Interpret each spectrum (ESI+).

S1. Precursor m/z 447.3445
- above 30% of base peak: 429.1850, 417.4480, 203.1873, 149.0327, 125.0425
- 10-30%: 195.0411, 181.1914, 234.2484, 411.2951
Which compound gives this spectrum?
Best ion formula, uncertain: C28H47O4+. A better scan would help confirm this. RT = 61.5 min

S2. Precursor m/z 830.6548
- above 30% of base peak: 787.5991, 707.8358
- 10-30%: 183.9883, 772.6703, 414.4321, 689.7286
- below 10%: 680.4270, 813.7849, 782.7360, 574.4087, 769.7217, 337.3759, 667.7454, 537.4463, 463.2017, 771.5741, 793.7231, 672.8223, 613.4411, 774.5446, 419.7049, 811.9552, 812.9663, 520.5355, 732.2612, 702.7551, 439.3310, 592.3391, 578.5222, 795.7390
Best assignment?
Best ion formula, uncertain: C47H93NO8P+. A better scan would help confirm this. RT = 61.5 min

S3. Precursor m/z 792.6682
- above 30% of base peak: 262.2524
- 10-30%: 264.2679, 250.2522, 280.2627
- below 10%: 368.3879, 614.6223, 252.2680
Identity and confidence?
Tentatively the lipid HexCer 42:2;O2 (C48H91NO8, [M+H-H2O]+). Estimated probability 0.61. RT = 61.6 min.
Peak assignments: 250.2522 = C17H32N+; 262.2524 = C18H32N+; 264.2679 = C18H34N+; 280.2627 = C18H34NO+

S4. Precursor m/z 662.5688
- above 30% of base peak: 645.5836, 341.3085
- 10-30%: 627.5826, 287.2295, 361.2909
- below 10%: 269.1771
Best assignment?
Best ion formula, uncertain: C41H76NO5+. A better scan would help confirm this. Some main peaks are unassigned, so the spectrum may be mixed. RT = 61.6 min

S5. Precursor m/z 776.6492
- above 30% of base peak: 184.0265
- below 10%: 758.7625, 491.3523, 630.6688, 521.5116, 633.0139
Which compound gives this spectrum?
Best ion formula, uncertain: C44H91NO7P+. A better scan would help confirm this. Some main peaks are unassigned, so the spectrum may be mixed. RT = 61.7 min

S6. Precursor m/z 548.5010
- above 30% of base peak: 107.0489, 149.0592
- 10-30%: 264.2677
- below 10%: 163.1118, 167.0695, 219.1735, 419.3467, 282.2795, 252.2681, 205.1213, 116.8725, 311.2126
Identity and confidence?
[M+NH4]+ of C35H62O3; probably Irganox 1076, CCCCCCCCCCCCCCCCCCOC(=O)CCc1cc(C(C)(C)C)c(O)c(C(C)(C)C)c1 or a near isomer. Estimated probability 0.75. RT = 61.8 min.
Peak assignments: 107.0489 = C7H7O+; 149.0592 = C9H9O2+; 163.1118 = C11H15O+; 167.0695 = C9H11O3+; 264.2677 = C18H34N+
Structure candidates for C35H62O3 [M+NH4]+, most likely first: Irganox 1076, CCCCCCCCCCCCCCCCCCOC(=O)CCc1cc(C(C)(C)C)c(O)c(C(C)(C)C)c1, p=0.40; not listed, p=0.60

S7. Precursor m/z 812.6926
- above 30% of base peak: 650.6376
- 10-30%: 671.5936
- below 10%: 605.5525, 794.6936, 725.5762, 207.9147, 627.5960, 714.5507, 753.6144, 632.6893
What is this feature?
Best ion formula, uncertain: C48H94NO8+. Estimated probability 0.71. RT = 61.8 min.
Peak assignments: 605.5525 = C39H73O4+; 650.6376 = C46H82O+•

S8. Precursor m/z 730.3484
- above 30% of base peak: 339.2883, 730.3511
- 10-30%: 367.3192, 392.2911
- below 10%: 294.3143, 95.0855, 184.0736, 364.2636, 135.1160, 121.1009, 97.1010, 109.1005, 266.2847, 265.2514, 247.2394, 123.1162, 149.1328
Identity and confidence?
Ranked ion formulas (unconfirmed): C31H56NO18+, score 0.11. Fragments with one fitting formula: 95.0855 C7H11+. RT = 61.8 min

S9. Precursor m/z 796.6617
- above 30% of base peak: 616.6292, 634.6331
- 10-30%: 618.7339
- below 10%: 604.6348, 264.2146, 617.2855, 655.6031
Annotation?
Ion formula C47H90NO8+; adduct and structure open. A better scan would help confirm this. RT = 61.8 min

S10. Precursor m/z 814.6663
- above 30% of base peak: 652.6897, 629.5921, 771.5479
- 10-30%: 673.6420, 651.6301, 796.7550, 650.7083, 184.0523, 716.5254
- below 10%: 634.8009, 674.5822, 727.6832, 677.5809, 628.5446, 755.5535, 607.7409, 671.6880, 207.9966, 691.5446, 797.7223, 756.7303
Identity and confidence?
Tentatively the lipid PE O-42:2 (C47H92NO7P, [M+H]+). Estimated probability 0.56. RT = 61.8 min.
Peak assignments: 674.5822 = C39H81NO5P+ (C8H12O2 lost); 677.5809 = C39H82O6P+ (C8H11NO lost)

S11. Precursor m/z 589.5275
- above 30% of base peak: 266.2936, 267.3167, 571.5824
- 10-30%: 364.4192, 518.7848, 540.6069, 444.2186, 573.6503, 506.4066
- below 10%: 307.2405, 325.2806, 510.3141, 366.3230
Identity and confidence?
Best ion formula, uncertain: C37H69N2O3+. Another ion of the same compound would help confirm this. RT = 61.9 min

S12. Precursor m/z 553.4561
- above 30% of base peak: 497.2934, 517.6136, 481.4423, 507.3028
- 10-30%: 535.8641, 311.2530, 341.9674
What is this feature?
Ion formula C35H62NaO3+; adduct and structure open. Another ion of the same compound would help confirm this. RT = 61.9 min

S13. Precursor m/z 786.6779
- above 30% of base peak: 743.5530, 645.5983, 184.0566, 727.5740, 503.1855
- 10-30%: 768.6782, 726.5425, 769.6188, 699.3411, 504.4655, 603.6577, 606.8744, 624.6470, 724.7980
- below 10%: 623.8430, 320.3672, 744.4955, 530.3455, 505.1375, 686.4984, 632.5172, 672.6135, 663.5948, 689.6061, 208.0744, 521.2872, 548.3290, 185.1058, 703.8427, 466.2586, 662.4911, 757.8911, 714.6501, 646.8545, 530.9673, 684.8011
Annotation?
Best ion formula, uncertain: C46H92NO8+. RT = 62.1 min

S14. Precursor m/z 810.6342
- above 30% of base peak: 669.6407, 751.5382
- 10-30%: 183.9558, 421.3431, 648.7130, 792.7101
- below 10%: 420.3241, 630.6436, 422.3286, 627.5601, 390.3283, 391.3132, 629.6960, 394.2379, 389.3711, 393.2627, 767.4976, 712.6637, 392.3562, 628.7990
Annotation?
Best ion formula, uncertain: C47H89NO7P+. Estimated probability 0.58. RT = 62.1 min.
Peak assignments: 421.3431 = C23H50O4P+

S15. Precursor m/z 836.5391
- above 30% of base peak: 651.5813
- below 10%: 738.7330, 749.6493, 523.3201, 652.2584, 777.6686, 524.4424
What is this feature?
Ion formula C46H79NO10P+; adduct and structure open. A better scan would help confirm this. RT = 62.1 min

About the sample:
Source: Mus musculus
Acquired on: LTQ Orbitrap Velos
Study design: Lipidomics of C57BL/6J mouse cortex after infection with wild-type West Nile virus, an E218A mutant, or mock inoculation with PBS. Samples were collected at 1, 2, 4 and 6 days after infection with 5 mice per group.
Strain: C57BL/6J
Time: 1 days
Method: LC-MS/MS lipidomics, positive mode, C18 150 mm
Material: brain cortex
Treatment: mock (PBS)
Extract: MPLEx chloroform/methanol, lipid phase
Title: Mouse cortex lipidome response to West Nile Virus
